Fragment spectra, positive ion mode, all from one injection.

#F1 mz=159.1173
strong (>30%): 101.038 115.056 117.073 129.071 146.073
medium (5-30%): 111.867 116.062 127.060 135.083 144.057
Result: Ion formula C12H15+; adduct and structure open. This scan alone may not settle the call. Much of the strong signal is not assigned to this ion. RT = 3.4 min Energy setting: 15.

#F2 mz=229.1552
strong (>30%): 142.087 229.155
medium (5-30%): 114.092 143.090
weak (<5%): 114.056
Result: [M]+ of C11H21N2O3; best candidate, uncertain: Tmap, CC(C(=O)N1CCCC1C(=O)[O-])[N+](C)(C)C. RT = 1.3 min Energy setting: 15.
Chance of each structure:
  Tmap, CC(C(=O)N1CCCC1C(=O)[O-])[N+](C)(C)C as [M]+, p=0.67
  C[N+](C)(C)CCC(=O)N1CCCC1C(=O)O as [M]+ (in silico), p=0.03
  other, p=0.30
Peak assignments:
  229.155 = C11H21N2O3+ precursor
  142.087 = C7H12NO2+ loss of C4H9NO
  114.092 = C6H12NO+ loss of C5H9NO2
  114.056 = C5H8NO2+ loss of C6H13NO

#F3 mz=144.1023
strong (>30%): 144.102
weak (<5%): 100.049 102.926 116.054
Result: Ion formula C7H14NO2+; adduct and structure open. This scan alone may not settle the call. RT = 1.2 min Energy setting: 15.

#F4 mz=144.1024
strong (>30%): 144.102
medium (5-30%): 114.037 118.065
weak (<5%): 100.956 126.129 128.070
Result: Ion formula probably C7H14NO2+. This scan alone may not settle the call. RT = 1.5 min Energy setting: 15.

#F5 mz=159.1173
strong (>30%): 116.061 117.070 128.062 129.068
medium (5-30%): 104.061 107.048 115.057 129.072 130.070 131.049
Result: Ion formula probably C12H15+. RT = 3.9 min Energy setting: 15.

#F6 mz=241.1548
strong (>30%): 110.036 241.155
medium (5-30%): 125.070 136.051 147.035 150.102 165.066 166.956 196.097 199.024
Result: Ion formula C12H21N2O3+; adduct and structure open. This scan alone may not settle the call. RT = 0.9 min Energy setting: 15.
Peak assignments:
  241.155 = C12H21N2O3+ precursor
  196.097 = C10H14NO3+ loss of C2H7N

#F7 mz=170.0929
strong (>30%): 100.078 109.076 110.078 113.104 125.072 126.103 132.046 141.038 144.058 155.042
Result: Ion formula C7H12N3O2+; adduct and structure open. This scan alone may not settle the call. Much of the strong signal is not assigned to this ion. RT = 1.5 min Energy setting: 15.

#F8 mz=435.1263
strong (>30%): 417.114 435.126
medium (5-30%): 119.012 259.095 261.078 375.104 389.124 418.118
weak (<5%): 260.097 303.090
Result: Ion formula probably C19H24NaO10+. The call may need more than this one scan. RT = 3.6 min Energy setting: 15.
Peak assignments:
  435.126 = C19H24NaO10+ precursor
  417.114 = C19H22NaO9+ loss of H2O
  389.124 = C18H22NaO8+ loss of CH2O2
  375.104 = C17H20NaO8+ loss of C2H4O2
  261.078 = C14H13O5+ loss of C5H11NaO5
  259.095 = C13H16NaO4+ loss of C6H8O6

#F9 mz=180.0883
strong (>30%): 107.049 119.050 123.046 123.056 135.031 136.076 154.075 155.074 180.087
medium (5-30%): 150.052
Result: Ion formula probably C7H10N5O+. This scan alone may not settle the call. Much of the strong signal is not assigned to this ion. RT = 1.1 min Energy setting: 15.

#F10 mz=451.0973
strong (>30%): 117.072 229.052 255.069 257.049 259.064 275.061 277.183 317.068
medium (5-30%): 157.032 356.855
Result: Ion formula probably C19H24KO10+. Another ion of the same compound would help confirm this. RT = 4.4 min Energy setting: 15.

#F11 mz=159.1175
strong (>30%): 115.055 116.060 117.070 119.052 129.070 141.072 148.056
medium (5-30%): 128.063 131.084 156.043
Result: Ion formula probably C12H15+. RT = 4.9 min Energy setting: 15.
Peak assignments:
  131.084 = C10H11+ loss of C2H4
  129.070 = C10H9+ loss of C2H6
  117.070 = C9H9+ loss of C3H6
  115.055 = C9H7+ loss of C3H8

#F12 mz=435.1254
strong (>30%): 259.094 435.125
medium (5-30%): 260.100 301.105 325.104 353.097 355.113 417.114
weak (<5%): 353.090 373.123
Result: C19H24NaO10+; most likely C19H24O10 as [M+Na]+. No structure assigned. Another ion of the same compound would help confirm this. RT = 4.7 min Energy setting: 15.
Peak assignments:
  435.125 = C19H24NaO10+ precursor
  417.114 = C19H22NaO9+ loss of H2O
  355.113 = C18H20NaO6+ loss of CH4O4
  353.090 = C16H17O9+ loss of C3H7NaO
  325.104 = C17H18NaO5+ loss of C2H6O5
  301.105 = C15H18NaO5+ loss of C4H6O5
  259.094 = C13H16NaO4+ loss of C6H8O6

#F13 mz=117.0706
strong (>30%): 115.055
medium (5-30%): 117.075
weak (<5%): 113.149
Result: Ion formula probably C9H9+. This scan alone may not settle the call. RT = 3.8 min Energy setting: 15.

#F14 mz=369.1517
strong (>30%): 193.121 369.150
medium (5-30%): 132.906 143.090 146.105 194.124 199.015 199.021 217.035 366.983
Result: Ion formula probably C16H26NaO8+. RT = 5.0 min Energy setting: 15.
Peak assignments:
  369.150 = C16H26NaO8+ precursor
  217.035 = C8H9O7+ loss of C8H17NaO
  199.021 = C6H8NaO6+ loss of C10H18O2
  193.121 = C10H18NaO2+ loss of C6H8O6

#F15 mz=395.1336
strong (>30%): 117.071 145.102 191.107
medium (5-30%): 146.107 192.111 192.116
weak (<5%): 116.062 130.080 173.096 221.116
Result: Ion formula probably C19H23O9+. RT = 5.1 min Energy setting: 15.
Peak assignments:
  221.116 = C13H17O3+ loss of C6H6O6
  191.107 = C12H15O2+
  173.096 = C12H13O+
  145.102 = C11H13+
  117.071 = C9H9+

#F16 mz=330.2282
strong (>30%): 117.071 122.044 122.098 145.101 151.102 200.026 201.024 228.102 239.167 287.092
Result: Ion formula probably C17H32NO5+. This scan alone may not settle the call. Much of the strong signal is not assigned to this ion. RT = 4.8 min Energy setting: 15.

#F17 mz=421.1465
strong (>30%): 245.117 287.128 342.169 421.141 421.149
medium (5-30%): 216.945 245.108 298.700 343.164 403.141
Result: Ion formula probably C19H26NaO9+. This scan alone may not settle the call. RT = 4.9 min Energy setting: 15.

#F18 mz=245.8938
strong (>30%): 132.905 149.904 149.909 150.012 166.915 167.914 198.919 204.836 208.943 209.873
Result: Likely inorganic or metal-containing ion. This scan alone may not settle the call. RT = 0.2 min Energy setting: 15.

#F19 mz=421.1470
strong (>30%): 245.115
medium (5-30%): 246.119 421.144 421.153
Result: C19H26NaO9+; most likely C19H26O9 as [M+Na]+. No structure assigned. RT = 3.5 min Energy setting: 15.
Peak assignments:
  421.144 = C19H26NaO9+ precursor
  245.115 = C13H18NaO3+ loss of C6H8O6

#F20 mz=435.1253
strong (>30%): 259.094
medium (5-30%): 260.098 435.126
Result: C19H24NaO10+; most likely C19H24O10 as [M+Na]+. No structure assigned. This scan alone may not settle the call. RT = 3.9 min Energy setting: 15.
Peak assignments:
  435.126 = C19H24NaO10+ precursor
  259.094 = C13H16NaO4+ loss of C6H8O6

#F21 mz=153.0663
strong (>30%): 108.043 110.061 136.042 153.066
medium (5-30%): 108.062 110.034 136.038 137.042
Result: Ion formula C7H9N2O2+; adduct and structure open. This scan alone may not settle the call. RT = 1.3 min Energy setting: 15.

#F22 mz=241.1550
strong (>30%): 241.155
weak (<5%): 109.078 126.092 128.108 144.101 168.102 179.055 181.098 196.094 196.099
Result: Ion formula probably C12H21N2O3+. This scan alone may not settle the call. RT = 1.1 min Energy setting: 15.

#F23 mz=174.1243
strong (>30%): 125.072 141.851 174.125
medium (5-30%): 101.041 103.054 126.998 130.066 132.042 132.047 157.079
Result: No confident match or formula. RT = 1.5 min Energy setting: 15.

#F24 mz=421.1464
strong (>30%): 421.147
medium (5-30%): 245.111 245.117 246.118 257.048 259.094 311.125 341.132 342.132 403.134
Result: Ion formula probably C19H26NaO9+. This scan alone may not settle the call. RT = 4.3 min Energy setting: 15.

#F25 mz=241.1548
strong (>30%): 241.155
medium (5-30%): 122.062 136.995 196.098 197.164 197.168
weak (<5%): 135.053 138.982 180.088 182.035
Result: Ion formula probably C12H21N2O3+. The call may need more than this one scan. RT = 1.7 min Energy setting: 15.

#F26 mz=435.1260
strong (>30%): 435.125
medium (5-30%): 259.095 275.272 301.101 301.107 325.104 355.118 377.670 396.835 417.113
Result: Ion formula probably C19H24NaO10+. RT = 5.0 min Energy setting: 15.

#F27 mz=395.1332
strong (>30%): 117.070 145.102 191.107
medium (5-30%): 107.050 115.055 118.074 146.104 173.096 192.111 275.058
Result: C19H23O9+; most likely C19H22O9 as [M+H]+. No structure assigned. RT = 4.5 min Energy setting: 15.
Peak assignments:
  275.058 = C14H11O6+ loss of C5H12O3
  191.107 = C12H15O2+
  173.096 = C12H13O+
  145.102 = C11H13+
  117.070 = C9H9+
  115.055 = C9H7+
  107.050 = C7H7O+

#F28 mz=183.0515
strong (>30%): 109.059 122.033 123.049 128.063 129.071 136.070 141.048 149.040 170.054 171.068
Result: Ion formula C6H7N4O3+; adduct and structure open. This scan alone may not settle the call. Much of the strong signal is not assigned to this ion. RT = 1.8 min Energy setting: 15.

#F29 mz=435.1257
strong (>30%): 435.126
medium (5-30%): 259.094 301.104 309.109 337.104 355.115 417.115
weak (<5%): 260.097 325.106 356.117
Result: C19H24NaO10+; most likely C19H24O10 as [M+Na]+. No structure assigned. This scan alone may not settle the call. RT = 4.2 min Energy setting: 15.
Peak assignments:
  435.126 = C19H24NaO10+ precursor
  417.115 = C19H22NaO9+ loss of H2O
  355.115 = C18H20NaO6+ loss of CH4O4
  325.106 = C17H18NaO5+ loss of C2H6O5
  309.109 = C17H18NaO4+ loss of C2H6O6
  301.104 = C15H18NaO5+ loss of C4H6O5
  259.094 = C13H16NaO4+ loss of C6H8O6

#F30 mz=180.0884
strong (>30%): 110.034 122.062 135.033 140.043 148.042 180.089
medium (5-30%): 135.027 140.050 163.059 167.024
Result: Ion formula probably C7H10N5O+. This scan alone may not settle the call. Much of the strong signal is not assigned to this ion. RT = 1.3 min Energy setting: 15.

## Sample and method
Acquired on: Waters SYNAPT G2-S
